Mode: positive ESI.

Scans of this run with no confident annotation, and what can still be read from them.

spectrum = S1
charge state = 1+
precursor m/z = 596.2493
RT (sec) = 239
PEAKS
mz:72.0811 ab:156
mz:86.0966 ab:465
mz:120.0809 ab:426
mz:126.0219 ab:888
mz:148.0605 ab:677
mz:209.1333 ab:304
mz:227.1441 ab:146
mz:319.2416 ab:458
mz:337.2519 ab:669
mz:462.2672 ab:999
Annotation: Small ions: 120.0809 C8H10N+, 86.0966 C5H12N+, 72.0811 C4H10N+. Commonly read as 120.0809 (phenylalanine immonium), 86.0966 (leucine or isoleucine immonium), though other structures fit. No formula scored well. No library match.

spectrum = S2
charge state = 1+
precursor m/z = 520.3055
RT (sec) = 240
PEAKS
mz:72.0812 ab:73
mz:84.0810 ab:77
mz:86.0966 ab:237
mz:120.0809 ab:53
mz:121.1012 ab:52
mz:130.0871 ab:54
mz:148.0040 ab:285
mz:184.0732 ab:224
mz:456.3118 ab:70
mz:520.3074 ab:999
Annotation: Small ions: 130.0871 C6H12NO2+, 121.1012 C9H13+, 120.0809 C8H10N+, 86.0966 C5H12N+, 84.0810 C5H10N+, 72.0812 C4H10N+. Commonly read as 120.0809 (phenylalanine immonium), 84.0810 (lysine or pipecolate immonium), though other structures fit. No formula scored well. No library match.

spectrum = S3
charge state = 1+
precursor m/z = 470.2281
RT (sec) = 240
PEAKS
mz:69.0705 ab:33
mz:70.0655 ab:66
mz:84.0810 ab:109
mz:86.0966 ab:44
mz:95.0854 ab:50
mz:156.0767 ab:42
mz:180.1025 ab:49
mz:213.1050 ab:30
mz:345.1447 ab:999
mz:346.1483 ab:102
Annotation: Small ions: 84.0810 C5H10N+, 70.0655 C4H8N+. No formula scored well. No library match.

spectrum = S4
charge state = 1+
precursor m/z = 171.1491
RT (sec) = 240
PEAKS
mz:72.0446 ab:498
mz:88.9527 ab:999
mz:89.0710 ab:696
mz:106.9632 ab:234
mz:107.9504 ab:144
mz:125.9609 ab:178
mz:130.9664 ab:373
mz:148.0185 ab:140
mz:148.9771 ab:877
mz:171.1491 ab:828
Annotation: C9H19N2O+; most likely C9H18N2O as [M+H]+. No structure assigned. Some main peaks are unassigned, so the spectrum may be mixed.

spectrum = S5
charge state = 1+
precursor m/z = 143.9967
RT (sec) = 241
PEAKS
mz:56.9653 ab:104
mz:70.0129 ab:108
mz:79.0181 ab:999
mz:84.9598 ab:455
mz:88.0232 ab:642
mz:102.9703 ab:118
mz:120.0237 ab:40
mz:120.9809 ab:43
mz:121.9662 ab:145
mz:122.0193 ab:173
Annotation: Reads as inorganic or metal-containing ion. This scan alone may not settle the call. Confidence 0.78.

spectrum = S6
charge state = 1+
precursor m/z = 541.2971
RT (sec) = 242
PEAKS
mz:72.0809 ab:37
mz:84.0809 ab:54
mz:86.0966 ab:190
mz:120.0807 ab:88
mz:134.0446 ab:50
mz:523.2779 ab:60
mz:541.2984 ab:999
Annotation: Small ions: 120.0807 C8H10N+, 86.0966 C5H12N+, 84.0809 C5H10N+, 72.0809 C4H10N+. Commonly read as 120.0807 (phenylalanine immonium), 86.0966 (leucine or isoleucine immonium), 84.0809 (lysine or pipecolate immonium), though other structures fit. No formula scored well. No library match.

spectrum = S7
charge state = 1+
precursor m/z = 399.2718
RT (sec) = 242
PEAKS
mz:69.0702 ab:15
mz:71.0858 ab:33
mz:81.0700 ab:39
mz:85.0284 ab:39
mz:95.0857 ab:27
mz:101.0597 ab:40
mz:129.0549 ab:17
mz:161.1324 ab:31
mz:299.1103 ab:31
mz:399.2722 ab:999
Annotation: Small ions: 161.1324 C12H17+, 129.0549 C6H9O3+, 95.0857 C7H11+, 85.0284 C4H5O2+, 81.0700 C6H9+, 71.0858 C5H11+, 69.0702 C5H9+. No formula scored well. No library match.

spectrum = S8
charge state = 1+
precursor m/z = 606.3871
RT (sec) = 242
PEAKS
mz:70.0656 ab:115 = C4H8N+
mz:72.0811 ab:89 = C4H10N+
mz:86.0966 ab:999 = C5H12N+
mz:120.0808 ab:527 = C8H10N+
mz:136.0749 ab:68 = C8H10NO+
mz:180.1015 ab:90 = C10H14NO2+
mz:227.1758 ab:84 = C12H23N2O2+
mz:231.1128 ab:418 = C13H15N2O2+
mz:249.1237 ab:85 = C13H17N2O3+
mz:344.1967 ab:283 = C19H26N3O3+
Annotation: C31H52N5O7+; most likely C31H51N5O7 as [M+H]+. No structure assigned. This scan alone may not settle the call. Confidence 0.83.

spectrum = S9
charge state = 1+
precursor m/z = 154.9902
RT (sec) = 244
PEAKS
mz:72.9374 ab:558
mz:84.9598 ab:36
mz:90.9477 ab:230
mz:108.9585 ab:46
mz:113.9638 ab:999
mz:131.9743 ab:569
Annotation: Reads as inorganic or metal-containing ion. Confidence 0.80.

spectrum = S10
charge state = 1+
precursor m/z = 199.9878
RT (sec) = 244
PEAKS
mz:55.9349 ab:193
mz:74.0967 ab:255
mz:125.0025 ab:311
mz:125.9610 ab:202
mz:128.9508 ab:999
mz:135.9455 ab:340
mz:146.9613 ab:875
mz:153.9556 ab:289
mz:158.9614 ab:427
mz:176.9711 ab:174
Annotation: Reads as inorganic or metal-containing ion. Confidence 0.80.

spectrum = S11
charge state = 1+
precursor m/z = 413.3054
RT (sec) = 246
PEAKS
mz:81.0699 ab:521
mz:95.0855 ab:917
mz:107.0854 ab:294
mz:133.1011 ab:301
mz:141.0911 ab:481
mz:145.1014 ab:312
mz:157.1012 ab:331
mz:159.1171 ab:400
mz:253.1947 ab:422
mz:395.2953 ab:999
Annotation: Neutral losses: H2O to 395.2953. Small ions: 159.1171 C12H15+, 157.1012 C12H13+, 145.1014 C11H13+, 141.0911 C8H13O2+, 133.1011 C10H13+, 107.0854 C8H11+, 95.0855 C7H11+, 81.0699 C6H9+. No formula scored well. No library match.

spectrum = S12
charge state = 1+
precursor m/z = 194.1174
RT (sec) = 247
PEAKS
mz:58.0656 ab:174 = C3H8N+ (C8H8O2 lost)
mz:89.0598 ab:20
mz:107.0494 ab:27 = C7H7O+ (C4H9NO lost)
mz:135.0441 ab:567 = C8H7O2+ (C3H9N lost)
mz:136.0475 ab:18
mz:170.9740 ab:13
mz:182.0229 ab:18
mz:194.1176 ab:999 = C11H16NO2+ precursor
Annotation: Tentatively (4-carboxyphenyl)methyl-trimethylazanium, C[N+](C)(C)Cc1ccc(C(=O)O)cc1 (C11H16NO2, [M]+). Confidence 0.58.
Possible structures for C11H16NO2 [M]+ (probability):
- (4-carboxyphenyl)methyl-trimethylazanium, C[N+](C)(C)Cc1ccc(C(=O)O)cc1: 0.58
- (3-carboxyphenyl)methyl-trimethylazanium, C[N+](C)(C)Cc1cccc(C(=O)O)c1: 0.06
- something else: 0.36

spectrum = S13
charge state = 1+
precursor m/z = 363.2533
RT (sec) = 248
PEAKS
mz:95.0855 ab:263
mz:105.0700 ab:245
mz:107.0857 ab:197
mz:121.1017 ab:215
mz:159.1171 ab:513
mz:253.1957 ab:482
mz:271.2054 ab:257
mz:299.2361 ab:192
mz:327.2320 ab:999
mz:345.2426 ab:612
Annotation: Neutral losses: H2O to 345.2426, 2 H2O to 327.2320. Small ions: 159.1171 C12H15+, 121.1017 C9H13+, 107.0857 C8H11+, 105.0700 C8H9+, 95.0855 C7H11+. No formula scored well. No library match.

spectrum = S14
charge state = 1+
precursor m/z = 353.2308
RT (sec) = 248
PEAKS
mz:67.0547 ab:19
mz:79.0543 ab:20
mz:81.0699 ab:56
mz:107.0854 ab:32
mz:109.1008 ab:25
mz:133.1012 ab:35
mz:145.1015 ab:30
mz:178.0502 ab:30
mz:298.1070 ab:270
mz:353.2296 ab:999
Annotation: Small ions: 145.1015 C11H13+, 133.1012 C10H13+, 109.1008 C8H13+, 107.0854 C8H11+, 81.0699 C6H9+, 79.0543 C6H7+, 67.0547 C5H7+. No formula scored well. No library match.

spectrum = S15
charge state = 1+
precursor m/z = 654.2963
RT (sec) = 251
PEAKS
mz:70.0654 ab:67
mz:86.0965 ab:355
mz:87.0442 ab:999 = C4H7O2+
mz:103.0390 ab:363 = C4H7O3+
mz:120.0809 ab:140
mz:171.0654 ab:149 = C8H11O4+
mz:189.0759 ab:172 = C8H13O5+
mz:376.1852 ab:41
mz:615.9868 ab:47
mz:628.8717 ab:42
Annotation: Tentative composition C28H48NO16+. Confidence 0.50.

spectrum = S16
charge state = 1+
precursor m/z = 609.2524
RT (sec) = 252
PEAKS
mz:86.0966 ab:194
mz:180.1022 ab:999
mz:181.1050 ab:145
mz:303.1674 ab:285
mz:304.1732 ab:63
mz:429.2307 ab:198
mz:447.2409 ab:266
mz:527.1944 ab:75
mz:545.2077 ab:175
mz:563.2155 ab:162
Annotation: Small ions: 86.0966 C5H12N+. Commonly read as 86.0966 (leucine or isoleucine immonium), though other structures fit. No formula scored well. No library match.

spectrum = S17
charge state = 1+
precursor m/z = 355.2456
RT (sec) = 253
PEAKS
mz:81.0700 ab:221 = C6H9+
mz:93.0698 ab:136 = C7H9+
mz:95.0855 ab:139 = C7H11+
mz:107.0858 ab:134 = C8H11+
mz:109.1010 ab:135 = C8H13+
mz:121.1012 ab:68 = C9H13+
mz:133.1014 ab:140 = C10H13+
mz:135.1163 ab:62 = C10H15+
mz:159.1166 ab:83 = C12H15+ (C6H21NaO5 lost)
mz:355.2438 ab:999 = C18H36NaO5+ precursor
Annotation: C18H36NaO5+; most likely C18H36O5 as [M+Na]+. No structure assigned. Class: Fatty Acyls. Another ion of the same compound would help confirm this. Confidence 0.87.

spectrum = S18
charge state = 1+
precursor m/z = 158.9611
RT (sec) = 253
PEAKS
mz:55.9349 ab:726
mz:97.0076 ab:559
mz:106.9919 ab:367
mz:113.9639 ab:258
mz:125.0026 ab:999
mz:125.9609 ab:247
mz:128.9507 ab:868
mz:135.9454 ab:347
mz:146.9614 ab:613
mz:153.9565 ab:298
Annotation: Reads as inorganic or metal-containing ion. Confidence 0.80.

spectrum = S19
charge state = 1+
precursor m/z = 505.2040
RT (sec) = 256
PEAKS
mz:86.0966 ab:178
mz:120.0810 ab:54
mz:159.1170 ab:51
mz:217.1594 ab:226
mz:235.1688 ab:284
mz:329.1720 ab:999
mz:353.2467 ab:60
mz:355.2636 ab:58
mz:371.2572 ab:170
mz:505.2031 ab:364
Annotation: Neutral losses: C6H8O6 to 329.1720. Small ions: 159.1170 C12H15+, 120.0810 C8H10N+, 86.0966 C5H12N+. Commonly read as 86.0966 (leucine or isoleucine immonium), though other structures fit. No formula scored well. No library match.

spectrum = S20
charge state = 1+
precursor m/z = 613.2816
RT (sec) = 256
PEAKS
mz:126.0220 ab:421 = C2H8NO3S+
mz:180.1024 ab:263 = C10H14NO2+
mz:209.1328 ab:140
mz:227.1439 ab:137 = C16H19O+
mz:319.2412 ab:215
mz:337.2523 ab:432
mz:462.2679 ab:999
mz:463.2705 ab:135
mz:480.2787 ab:320 = C22H42NO10+ (C4H7NS2 lost)
mz:498.2868 ab:157
Annotation: Ion formula C26H49N2O10S2+; adduct and structure open. Class: Steroids and steroid derivatives. Confidence 0.99.

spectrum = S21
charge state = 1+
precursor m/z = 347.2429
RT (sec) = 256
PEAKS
mz:67.0546 ab:105 = C5H7+
mz:81.0701 ab:214 = C6H9+
mz:95.0855 ab:165 = C7H11+
mz:109.1013 ab:122 = C8H13+
mz:121.1013 ab:160 = C9H13+
mz:133.1012 ab:122 = C10H13+
mz:153.0910 ab:115 = C9H13O2+ (C9H22O4 lost)
mz:257.1902 ab:128 = C18H25O+ (H10O5 lost)
mz:275.2004 ab:721 = C18H27O2+ (H8O4 lost)
mz:293.2108 ab:999 = C18H29O3+ (3 H2O lost)
Annotation: C18H35O6+; most likely C18H34O6 as [M+H]+. No structure assigned. Class: Fatty Acyls. Confidence 1.00.
Possible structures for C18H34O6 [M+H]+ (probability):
- Phloionic acid, O=C(O)CCCCCCCC(O)C(O)CCCCCCCC(=O)O: 0.30
- something else: 0.70

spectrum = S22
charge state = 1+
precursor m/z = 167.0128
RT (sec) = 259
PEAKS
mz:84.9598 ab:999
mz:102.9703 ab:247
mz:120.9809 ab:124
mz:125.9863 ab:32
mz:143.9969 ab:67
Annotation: Reads as inorganic or metal-containing ion. Confidence 0.80.

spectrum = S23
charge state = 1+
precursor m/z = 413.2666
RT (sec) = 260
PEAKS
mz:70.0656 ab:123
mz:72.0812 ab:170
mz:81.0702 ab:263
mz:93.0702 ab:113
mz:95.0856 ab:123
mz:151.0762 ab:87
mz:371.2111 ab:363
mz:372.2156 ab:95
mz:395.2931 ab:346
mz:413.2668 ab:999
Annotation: Small ions: 151.0762 C9H11O2+, 95.0856 C7H11+, 93.0702 C7H9+, 81.0702 C6H9+, 72.0812 C4H10N+, 70.0656 C4H8N+. Commonly read as 70.0656 (proline immonium), though other structures fit. No formula scored well. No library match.

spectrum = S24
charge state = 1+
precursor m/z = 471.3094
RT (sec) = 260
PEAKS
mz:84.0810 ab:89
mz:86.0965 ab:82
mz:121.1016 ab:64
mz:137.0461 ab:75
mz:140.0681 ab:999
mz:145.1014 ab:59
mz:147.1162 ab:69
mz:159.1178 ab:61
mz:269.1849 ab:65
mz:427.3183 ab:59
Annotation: Tentative composition C29H43O5+. This scan alone may not settle the call. Some main peaks are unassigned, so the spectrum may be mixed.

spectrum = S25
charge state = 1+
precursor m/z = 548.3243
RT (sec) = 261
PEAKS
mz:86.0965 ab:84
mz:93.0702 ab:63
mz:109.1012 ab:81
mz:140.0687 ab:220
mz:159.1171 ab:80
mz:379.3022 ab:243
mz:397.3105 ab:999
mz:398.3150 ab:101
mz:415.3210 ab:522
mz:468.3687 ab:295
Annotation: Ion formula C27H50NO8S+; adduct and structure open.

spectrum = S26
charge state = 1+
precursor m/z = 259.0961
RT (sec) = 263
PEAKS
mz:119.0492 ab:44 = C8H7O+ (C7H8O3 lost)
mz:121.0649 ab:520 = C8H9O+ (C7H6O3 lost)
mz:122.0682 ab:22
mz:137.0599 ab:128 = C8H9O2+ (C7H6O2 lost)
mz:149.0599 ab:999 = C9H9O2+ (C6H6O2 lost)
mz:150.0633 ab:39
mz:165.0548 ab:205 = C9H9O3+ (C6H6O lost)
mz:213.0912 ab:62 = C14H13O2+ (CH2O2 lost)
mz:241.0859 ab:30
mz:259.0965 ab:75 = C15H15O4+ precursor
Annotation: Tentatively O-Desmethylangolensin, CC(C(=O)c1ccc(O)cc1O)c1ccc(O)cc1 (C15H14O4, [M+H]+). Class: Stilbenes. Confidence 0.54.
Possible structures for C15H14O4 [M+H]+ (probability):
- O-Desmethylangolensin, CC(C(=O)c1ccc(O)cc1O)c1ccc(O)cc1: 0.54
- something else: 0.46

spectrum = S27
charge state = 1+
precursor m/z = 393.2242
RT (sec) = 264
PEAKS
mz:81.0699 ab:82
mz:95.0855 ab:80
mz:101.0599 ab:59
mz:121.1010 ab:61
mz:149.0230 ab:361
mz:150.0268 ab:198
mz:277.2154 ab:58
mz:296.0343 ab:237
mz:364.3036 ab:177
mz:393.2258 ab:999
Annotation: Ion formula C20H34NaO6+; adduct and structure open. This scan alone may not settle the call.

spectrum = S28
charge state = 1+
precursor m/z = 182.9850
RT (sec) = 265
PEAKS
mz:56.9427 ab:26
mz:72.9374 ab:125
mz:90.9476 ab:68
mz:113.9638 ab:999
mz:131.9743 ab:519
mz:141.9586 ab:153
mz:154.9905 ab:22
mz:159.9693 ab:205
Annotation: Reads as inorganic or metal-containing ion. Confidence 0.80.

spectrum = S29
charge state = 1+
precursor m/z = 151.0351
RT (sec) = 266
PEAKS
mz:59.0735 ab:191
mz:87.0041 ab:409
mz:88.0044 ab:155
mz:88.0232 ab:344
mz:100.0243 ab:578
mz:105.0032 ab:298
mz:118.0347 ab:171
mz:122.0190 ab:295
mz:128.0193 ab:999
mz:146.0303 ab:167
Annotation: Probably not a sample metabolite as such: magnesium adduct ion, MgC5H7N2O2+. Confidence 0.64.

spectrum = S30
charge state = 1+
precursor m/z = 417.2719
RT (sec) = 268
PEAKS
mz:67.0546 ab:15 = C5H7+
mz:81.0701 ab:35 = C6H9+
mz:93.0701 ab:33 = C7H9+
mz:95.0858 ab:18 = C7H11+
mz:107.0857 ab:17 = C8H11+
mz:109.1015 ab:15 = C8H13+
mz:132.0114 ab:19
mz:145.1012 ab:14 = C11H13+
mz:230.1213 ab:74
mz:417.2729 ab:999 = C22H38N2NaO4+ precursor
Annotation: C22H38N2NaO4+; most likely C22H38N2O4 as [M+Na]+. No structure assigned. Another ion of the same compound would help confirm this. Confidence 0.78.

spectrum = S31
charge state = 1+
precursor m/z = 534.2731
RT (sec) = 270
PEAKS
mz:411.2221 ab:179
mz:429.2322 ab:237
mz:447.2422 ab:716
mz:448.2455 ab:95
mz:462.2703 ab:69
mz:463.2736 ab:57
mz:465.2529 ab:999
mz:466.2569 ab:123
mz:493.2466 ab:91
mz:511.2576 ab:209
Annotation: Tentative formulas, best first: C25H44NO9S+ (score 0.47, explains 83%). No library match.

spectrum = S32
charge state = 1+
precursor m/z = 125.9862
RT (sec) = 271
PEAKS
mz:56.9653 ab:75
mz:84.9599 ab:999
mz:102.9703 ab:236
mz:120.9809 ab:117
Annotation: Probably not a sample metabolite as such: calcium adduct ion, CaC3H4NO2+. Confidence 0.65.

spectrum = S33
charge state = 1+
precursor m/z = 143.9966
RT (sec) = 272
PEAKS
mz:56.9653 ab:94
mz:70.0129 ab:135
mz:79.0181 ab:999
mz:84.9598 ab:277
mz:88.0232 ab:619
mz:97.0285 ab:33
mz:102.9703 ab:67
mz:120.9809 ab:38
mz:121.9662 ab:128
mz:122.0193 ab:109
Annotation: Reads as inorganic or metal-containing ion. This scan alone may not settle the call. Confidence 0.76.

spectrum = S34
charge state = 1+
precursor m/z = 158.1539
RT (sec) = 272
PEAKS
mz:55.9349 ab:41
mz:57.0704 ab:113 = C4H9+ (C5H11NO lost)
mz:97.0077 ab:45
mz:102.0914 ab:420 = C5H12NO+ (C4H8 lost)
mz:106.9919 ab:40
mz:125.0026 ab:96
mz:128.9508 ab:57
mz:135.9452 ab:25
mz:146.9614 ab:43
mz:158.1542 ab:999 = C9H20NO+ precursor
Annotation: C9H20NO+; most likely C9H19NO as [M+H]+. No structure assigned. Confidence 0.89.
Possible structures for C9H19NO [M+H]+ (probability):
- 3-methyl-N-(2-methylpropyl)butanamide, CC(C)CNC(=O)CC(C)C: 0.06
- N-(2-methylpropyl)pentanamide, CCCCC(=O)NCC(C)C: 0.06
- N,N-dibutylformamide, CCCCN(C=O)CCCC: 0.05
- something else: 0.83
